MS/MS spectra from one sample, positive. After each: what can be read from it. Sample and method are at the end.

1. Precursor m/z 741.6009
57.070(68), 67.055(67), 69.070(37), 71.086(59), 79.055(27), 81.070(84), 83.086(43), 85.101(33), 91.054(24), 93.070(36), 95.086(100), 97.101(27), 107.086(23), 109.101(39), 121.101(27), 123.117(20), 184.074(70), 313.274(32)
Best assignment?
Small ions: 123.117 C9H15+, 121.101 C9H13+, 109.101 C8H13+, 107.086 C8H11+, 97.101 C7H13+, 95.086 C7H11+, 93.070 C7H9+, 91.054 C7H7+, 85.101 C6H13+, 83.086 C6H11+, 81.070 C6H9+, 79.055 C6H7+, 71.086 C5H11+, 69.070 C5H9+, 67.055 C5H7+, 57.070 C4H9+. Elutes at 6.5 min.

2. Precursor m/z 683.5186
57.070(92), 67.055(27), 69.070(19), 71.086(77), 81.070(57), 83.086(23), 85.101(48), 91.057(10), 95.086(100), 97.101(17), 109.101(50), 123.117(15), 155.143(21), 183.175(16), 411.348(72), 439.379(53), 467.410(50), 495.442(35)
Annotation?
Small ions: 155.143 C10H19O+, 123.117 C9H15+, 109.101 C8H13+, 97.101 C7H13+, 95.086 C7H11+, 85.101 C6H13+, 83.086 C6H11+, 81.070 C6H9+, 71.086 C5H11+, 69.070 C5H9+, 67.055 C5H7+, 57.070 C4H9+. Elutes at 6.5 min.

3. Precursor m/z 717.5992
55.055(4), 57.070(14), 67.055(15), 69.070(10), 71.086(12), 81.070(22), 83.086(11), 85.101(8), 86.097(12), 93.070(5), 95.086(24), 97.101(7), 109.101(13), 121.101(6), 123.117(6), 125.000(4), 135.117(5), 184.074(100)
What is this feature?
Small ions: 135.117 C10H15+, 123.117 C9H15+, 121.101 C9H13+, 109.101 C8H13+, 97.101 C7H13+, 95.086 C7H11+, 93.070 C7H9+, 86.097 C5H12N+, 85.101 C6H13+, 83.086 C6H11+, 81.070 C6H9+, 71.086 C5H11+, 69.070 C5H9+, 67.055 C5H7+, 57.070 C4H9+. Elutes at 6.7 min.

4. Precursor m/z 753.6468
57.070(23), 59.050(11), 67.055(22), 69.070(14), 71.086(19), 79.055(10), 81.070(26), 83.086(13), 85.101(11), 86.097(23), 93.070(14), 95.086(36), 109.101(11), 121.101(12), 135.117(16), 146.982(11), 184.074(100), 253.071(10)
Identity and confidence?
Small ions: 135.117 C10H15+, 121.101 C9H13+, 109.101 C8H13+, 95.086 C7H11+, 93.070 C7H9+, 86.097 C5H12N+, 85.101 C6H13+, 83.086 C6H11+, 81.070 C6H9+, 79.055 C6H7+, 71.086 C5H11+, 69.070 C5H9+, 67.055 C5H7+, 59.050 C3H7O+, 57.070 C4H9+. Elutes at 6.7 min.

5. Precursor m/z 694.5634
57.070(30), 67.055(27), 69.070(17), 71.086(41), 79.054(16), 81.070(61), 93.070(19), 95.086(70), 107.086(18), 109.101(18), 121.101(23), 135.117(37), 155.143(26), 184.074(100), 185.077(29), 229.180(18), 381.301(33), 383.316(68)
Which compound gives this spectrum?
Small ions: 135.117 C10H15+, 121.101 C9H13+, 109.101 C8H13+, 107.086 C8H11+, 95.086 C7H11+, 93.070 C7H9+, 81.070 C6H9+, 79.054 C6H7+, 71.086 C5H11+, 69.070 C5H9+, 67.055 C5H7+, 57.070 C4H9+. Elutes at 6.7 min.

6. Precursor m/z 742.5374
55.055(22) "C4H7+", 57.070(34) "C4H9+", 67.055(64) "C5H7+", 69.070(35) "C5H9+", 71.086(29) "C5H11+", 79.055(21) "C6H7+", 81.070(74) "C6H9+", 83.086(32) "C6H11+", 93.070(22) "C7H9+", 95.086(84) "C7H11+", 97.101(19) "C7H13+", 107.086(17) "C8H11+", 109.101(41) "C8H13+", 121.101(26) "C9H13+", 123.117(18) "C9H15+", 135.117(20) "C10H15+", 184.074(100) "C5H15NO4P+", 241.071(27)
Identity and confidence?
Tentative composition C41H77NO8P+. Elutes at 7.0 min.

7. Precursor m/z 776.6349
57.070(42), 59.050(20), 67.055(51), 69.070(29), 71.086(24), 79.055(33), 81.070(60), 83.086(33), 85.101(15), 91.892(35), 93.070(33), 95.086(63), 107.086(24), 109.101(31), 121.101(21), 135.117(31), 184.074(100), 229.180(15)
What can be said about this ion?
Small ions: 135.117 C10H15+, 121.101 C9H13+, 109.101 C8H13+, 107.086 C8H11+, 95.086 C7H11+, 93.070 C7H9+, 85.101 C6H13+, 83.086 C6H11+, 81.070 C6H9+, 79.055 C6H7+, 71.086 C5H11+, 69.070 C5H9+, 67.055 C5H7+, 59.050 C3H7O+, 57.070 C4H9+. Elutes at 7.1 min.

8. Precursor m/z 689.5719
57.034(100) "C3H5O+", 57.070(22) "C4H9+", 59.050(18) "C3H7O+", 67.055(11) "C5H7+", 71.086(11) "C5H11+", 81.070(18) "C6H9+", 91.892(11), 95.086(22) "C7H11+", 97.065(11) "C6H9O+", 109.101(11) "C8H13+", 115.075(10) "C6H11O2+", 157.123(23) "C9H17O2+", 184.074(13) "C9H12O4+•", 320.121(7), 323.295(26) "C21H39O2+", 324.298(9), 623.099(9), 673.545(8)
What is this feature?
Tentative composition C43H77O6+. Another ion of the same compound would help confirm this. Elutes at 7.2 min.

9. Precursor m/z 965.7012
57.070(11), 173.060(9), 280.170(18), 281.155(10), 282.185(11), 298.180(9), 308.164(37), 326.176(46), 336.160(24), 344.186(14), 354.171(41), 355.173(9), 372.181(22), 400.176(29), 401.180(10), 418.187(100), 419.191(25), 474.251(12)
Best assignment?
Small ions: 57.070 C4H9+. Elutes at 7.3 min.

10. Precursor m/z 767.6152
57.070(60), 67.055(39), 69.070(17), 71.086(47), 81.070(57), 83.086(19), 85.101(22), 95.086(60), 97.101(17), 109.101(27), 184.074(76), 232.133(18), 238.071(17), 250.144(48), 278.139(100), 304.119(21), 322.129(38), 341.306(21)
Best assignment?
Small ions: 109.101 C8H13+, 97.101 C7H13+, 95.086 C7H11+, 85.101 C6H13+, 83.086 C6H11+, 81.070 C6H9+, 71.086 C5H11+, 69.070 C5H9+, 67.055 C5H7+, 57.070 C4H9+. Elutes at 7.3 min.

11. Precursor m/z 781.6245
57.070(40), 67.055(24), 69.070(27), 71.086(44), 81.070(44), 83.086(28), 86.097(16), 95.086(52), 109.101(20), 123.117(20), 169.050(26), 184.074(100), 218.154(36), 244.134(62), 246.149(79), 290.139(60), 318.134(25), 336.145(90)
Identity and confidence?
Small ions: 123.117 C9H15+, 109.101 C8H13+, 95.086 C7H11+, 86.097 C5H12N+, 83.086 C6H11+, 81.070 C6H9+, 71.086 C5H11+, 69.070 C5H9+, 67.055 C5H7+, 57.070 C4H9+. Elutes at 7.4 min.

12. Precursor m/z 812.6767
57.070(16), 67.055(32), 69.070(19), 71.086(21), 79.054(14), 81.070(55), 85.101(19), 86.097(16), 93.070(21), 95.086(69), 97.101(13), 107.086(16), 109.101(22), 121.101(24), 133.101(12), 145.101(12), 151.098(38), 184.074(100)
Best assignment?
Small ions: 151.098 C7H11N4+, 145.101 C11H13+, 133.101 C10H13+, 121.101 C9H13+, 109.101 C8H13+, 107.086 C8H11+, 97.101 C7H13+, 95.086 C7H11+, 93.070 C7H9+, 86.097 C5H12N+, 85.101 C6H13+, 81.070 C6H9+, 79.054 C6H7+, 71.086 C5H11+, 69.070 C5H9+, 67.055 C5H7+, 57.070 C4H9+. Elutes at 7.8 min.

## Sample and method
Acquired on: Q Exactive
Sample: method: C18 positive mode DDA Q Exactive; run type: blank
Study: Maternal Infant Mouse Antibiotics
